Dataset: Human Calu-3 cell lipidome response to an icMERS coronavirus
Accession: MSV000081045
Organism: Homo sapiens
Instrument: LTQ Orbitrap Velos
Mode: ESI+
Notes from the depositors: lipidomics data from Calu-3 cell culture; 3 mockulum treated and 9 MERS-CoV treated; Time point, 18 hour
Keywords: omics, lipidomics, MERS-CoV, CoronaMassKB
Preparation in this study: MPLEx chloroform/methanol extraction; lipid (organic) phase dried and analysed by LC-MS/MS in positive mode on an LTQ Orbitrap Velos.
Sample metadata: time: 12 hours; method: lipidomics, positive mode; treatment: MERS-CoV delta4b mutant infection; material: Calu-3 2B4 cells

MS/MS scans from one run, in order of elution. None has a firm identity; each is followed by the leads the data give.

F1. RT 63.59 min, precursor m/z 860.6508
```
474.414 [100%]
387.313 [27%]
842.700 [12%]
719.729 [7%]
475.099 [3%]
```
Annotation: The ion is C51H91NO7P+. This scan alone may not settle the call.

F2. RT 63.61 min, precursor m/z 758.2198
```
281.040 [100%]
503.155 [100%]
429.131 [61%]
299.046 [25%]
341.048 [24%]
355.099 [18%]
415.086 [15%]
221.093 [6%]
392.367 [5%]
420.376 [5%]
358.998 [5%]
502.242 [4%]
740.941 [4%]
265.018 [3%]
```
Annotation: Reads as siloxane background ion. This scan alone may not settle the call. (p = 0.93)

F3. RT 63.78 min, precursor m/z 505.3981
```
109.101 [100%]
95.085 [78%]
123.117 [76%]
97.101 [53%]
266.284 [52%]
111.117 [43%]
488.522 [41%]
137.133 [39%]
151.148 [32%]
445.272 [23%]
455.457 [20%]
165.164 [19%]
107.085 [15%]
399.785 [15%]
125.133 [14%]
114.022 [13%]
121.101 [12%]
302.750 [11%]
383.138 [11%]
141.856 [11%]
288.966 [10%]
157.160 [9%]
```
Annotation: Low-mass fragments fit 123.117 C9H15+, 109.101 C8H13+, 95.085 C7H11+. Tentative formulas, best first: C30H53N2O4+ 0.59. Top candidate: [M+H]+ of C30H52N2O4. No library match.

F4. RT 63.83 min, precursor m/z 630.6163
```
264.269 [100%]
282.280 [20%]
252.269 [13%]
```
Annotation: Tentatively the lipid Cer 42:2;O2 (C42H81NO3, [M+H-H2O]+). (p = 0.67)

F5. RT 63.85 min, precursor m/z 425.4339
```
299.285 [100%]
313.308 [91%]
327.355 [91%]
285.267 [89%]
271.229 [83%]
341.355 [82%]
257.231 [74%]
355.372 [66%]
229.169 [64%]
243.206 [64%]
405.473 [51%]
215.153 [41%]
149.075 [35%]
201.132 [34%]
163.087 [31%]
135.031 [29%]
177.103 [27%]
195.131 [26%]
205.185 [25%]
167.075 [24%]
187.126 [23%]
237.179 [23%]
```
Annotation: Tentative composition C28H57O2+. Some main peaks are unassigned, so the spectrum may be mixed.

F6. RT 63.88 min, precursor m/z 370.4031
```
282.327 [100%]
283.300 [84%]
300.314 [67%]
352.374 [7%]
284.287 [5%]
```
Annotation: The ion is C24H52NO+. This scan alone may not settle the call.

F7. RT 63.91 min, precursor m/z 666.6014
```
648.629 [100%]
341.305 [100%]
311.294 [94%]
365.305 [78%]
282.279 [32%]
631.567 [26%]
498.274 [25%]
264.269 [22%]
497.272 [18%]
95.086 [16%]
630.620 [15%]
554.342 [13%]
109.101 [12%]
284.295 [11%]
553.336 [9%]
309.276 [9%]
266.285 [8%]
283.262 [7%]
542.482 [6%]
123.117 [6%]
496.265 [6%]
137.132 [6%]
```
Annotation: Neutral losses: H2O + NH3 to 631.567. The ion is C41H80NO5+. (p = 1.00)

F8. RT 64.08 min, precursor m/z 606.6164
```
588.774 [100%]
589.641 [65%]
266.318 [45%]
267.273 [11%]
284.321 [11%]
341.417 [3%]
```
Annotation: Tentative composition C40H80NO2+. Some main peaks are unassigned, so the spectrum may be mixed.

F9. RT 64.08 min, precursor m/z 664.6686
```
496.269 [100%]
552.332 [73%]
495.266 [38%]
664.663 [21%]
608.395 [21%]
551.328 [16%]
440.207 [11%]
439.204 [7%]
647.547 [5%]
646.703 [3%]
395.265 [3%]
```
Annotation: Reads as inorganic or metal-containing ion. This scan alone may not settle the call. (p = 0.78)

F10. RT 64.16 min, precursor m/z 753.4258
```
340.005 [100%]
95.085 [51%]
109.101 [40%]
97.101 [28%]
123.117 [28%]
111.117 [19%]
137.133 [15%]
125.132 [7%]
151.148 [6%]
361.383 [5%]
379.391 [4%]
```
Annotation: Low-mass fragments fit 109.101 C8H13+, 97.101 C7H13+, 95.085 C7H11+. No confident formula. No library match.

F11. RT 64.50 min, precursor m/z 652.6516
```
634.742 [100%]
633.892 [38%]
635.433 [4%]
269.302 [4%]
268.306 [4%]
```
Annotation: Tentative composition C42H84NO3+. What was isolated is the M+2 isotope of that ion.

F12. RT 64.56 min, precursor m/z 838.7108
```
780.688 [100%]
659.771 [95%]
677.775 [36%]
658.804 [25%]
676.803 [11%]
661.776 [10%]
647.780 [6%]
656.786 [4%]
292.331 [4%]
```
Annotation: The ion is C50H96NO8+. This scan alone may not settle the call. Some main peaks are unassigned, so the spectrum may be mixed.

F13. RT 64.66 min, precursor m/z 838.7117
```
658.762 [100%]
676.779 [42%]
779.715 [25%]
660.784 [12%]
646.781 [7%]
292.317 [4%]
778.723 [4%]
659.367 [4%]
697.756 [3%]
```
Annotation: The ion is C50H96NO8+. This scan alone may not settle the call. Some main peaks are unassigned, so the spectrum may be mixed.

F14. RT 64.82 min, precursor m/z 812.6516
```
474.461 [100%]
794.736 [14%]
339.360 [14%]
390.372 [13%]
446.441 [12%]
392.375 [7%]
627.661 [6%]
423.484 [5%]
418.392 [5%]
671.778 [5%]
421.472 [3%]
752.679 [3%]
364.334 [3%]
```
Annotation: The ion is C47H91NO7P+. This scan alone may not settle the call.

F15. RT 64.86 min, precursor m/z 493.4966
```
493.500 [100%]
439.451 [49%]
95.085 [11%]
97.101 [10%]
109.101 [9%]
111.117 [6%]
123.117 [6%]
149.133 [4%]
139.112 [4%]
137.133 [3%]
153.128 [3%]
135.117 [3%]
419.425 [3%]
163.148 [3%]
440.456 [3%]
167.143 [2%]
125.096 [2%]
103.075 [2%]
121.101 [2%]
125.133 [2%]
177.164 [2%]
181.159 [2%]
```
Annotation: Tentative composition C33H65O2+. This scan alone may not settle the call. (p = 0.72)

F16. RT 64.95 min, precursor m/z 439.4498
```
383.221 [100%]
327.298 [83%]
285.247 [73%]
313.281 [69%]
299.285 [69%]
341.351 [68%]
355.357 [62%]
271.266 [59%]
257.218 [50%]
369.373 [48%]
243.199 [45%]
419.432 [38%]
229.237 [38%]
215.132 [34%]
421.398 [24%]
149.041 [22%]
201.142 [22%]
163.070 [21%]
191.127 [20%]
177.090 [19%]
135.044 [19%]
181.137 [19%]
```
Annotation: Tentative composition C29H59O2+. This scan alone may not settle the call. Some main peaks are unassigned, so the spectrum may be mixed.

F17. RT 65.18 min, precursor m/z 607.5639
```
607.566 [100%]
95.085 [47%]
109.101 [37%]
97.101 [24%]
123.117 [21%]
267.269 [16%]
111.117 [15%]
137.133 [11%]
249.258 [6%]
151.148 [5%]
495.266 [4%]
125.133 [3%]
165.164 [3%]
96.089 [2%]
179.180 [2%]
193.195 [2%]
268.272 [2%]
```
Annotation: The ion is C39H75O4+. (p = 1.00)

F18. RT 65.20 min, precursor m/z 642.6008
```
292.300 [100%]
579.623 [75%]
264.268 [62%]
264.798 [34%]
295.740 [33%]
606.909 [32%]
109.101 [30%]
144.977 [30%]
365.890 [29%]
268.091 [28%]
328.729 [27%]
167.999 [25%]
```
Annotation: Tentative composition C39H80NO5+.

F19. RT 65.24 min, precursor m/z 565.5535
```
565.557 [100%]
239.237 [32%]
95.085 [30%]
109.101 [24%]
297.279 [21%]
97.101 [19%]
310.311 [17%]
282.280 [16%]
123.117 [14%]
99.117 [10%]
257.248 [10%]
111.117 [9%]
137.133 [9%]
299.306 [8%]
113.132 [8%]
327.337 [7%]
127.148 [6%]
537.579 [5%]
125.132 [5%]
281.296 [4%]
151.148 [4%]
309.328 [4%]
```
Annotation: Tentative composition C37H73O3+. This ion alone may not settle the call. (p = 0.53)

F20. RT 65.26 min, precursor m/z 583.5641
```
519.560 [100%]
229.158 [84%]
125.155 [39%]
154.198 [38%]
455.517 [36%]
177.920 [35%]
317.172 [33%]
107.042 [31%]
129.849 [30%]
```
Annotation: Tentative composition C37H75O4+. This scan alone may not settle the call.

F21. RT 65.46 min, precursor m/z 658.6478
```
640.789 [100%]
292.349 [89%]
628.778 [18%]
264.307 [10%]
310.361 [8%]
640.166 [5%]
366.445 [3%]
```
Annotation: The ion is C44H84NO2+. This scan alone may not settle the call. Some main peaks are unassigned, so the spectrum may be mixed.

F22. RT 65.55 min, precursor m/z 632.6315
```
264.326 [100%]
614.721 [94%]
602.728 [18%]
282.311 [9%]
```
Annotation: Tentative composition C42H82NO2+. This scan alone may not settle the call. Some main peaks are unassigned, so the spectrum may be mixed.
